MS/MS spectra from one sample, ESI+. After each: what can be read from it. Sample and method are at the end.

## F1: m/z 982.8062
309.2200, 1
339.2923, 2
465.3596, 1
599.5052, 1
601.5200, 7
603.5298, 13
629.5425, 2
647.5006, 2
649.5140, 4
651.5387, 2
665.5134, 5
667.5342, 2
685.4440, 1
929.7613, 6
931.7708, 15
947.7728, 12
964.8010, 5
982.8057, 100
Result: Neutral losses: H2O to 964.8010, H2O + NH3 to 947.7728. Formula: undetermined. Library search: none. tR 9.3 min.

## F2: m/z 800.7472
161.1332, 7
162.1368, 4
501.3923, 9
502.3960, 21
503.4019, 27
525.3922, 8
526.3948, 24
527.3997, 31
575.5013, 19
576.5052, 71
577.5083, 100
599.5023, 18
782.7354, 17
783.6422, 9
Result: Ion formula probably C52H98NO4+. A better scan would help confirm this. tR 9.3 min.

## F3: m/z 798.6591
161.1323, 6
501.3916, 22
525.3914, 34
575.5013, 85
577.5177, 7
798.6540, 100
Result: Ion formula probably C50H88NO6+. tR 9.3 min.
Peak formulas, by exact mass: 161.1323 C12H17+; 501.3916 C32H53O4+; 525.3914 C34H53O4+; 575.5013 C37H67O4+; 577.5177 C37H69O4+; 798.6540 precursor

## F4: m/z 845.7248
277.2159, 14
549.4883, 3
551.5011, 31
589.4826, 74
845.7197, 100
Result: Ion formula probably C53H97O7+. tR 9.3 min.
Peak formulas, by exact mass: 277.2159 C18H29O2+; 549.4883 C35H65O4+; 551.5011 C35H67O4+; 589.4826 C37H65O5+; 845.7197 precursor

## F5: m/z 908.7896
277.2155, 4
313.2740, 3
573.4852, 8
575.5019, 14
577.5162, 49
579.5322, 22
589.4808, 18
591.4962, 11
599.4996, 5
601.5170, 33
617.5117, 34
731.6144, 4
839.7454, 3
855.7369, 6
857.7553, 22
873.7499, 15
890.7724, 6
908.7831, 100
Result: Formula: undetermined. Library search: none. tR 9.3 min.

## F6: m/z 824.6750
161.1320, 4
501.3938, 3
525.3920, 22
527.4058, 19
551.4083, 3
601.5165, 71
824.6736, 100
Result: Ion formula probably C52H90NO6+. tR 9.4 min.
Peak formulas, by exact mass: 161.1320 C12H17+; 501.3938 C32H53O4+; 525.3920 C34H53O4+; 527.4058 C34H55O4+; 551.4083 C36H55O4+; 601.5165 C39H69O4+; 824.6736 precursor

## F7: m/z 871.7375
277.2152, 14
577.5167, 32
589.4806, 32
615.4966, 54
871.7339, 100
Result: Ion formula probably C55H99O7+. tR 9.4 min.
Peak formulas, by exact mass: 277.2152 C18H29O2+; 577.5167 C37H69O4+; 589.4806 C37H65O5+; 615.4966 C39H67O5+; 871.7339 precursor

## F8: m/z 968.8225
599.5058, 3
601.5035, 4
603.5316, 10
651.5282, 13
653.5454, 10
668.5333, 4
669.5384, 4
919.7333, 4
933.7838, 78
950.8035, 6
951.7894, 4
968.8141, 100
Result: Ion formula probably C61H108NO7+. What was isolated is the M+2 isotope of that ion. tR 9.4 min.

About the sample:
Species: Homo sapiens
This injection: method: positive ion mode; treatment: vehicle control (untreated); material: white adipose tissue
Data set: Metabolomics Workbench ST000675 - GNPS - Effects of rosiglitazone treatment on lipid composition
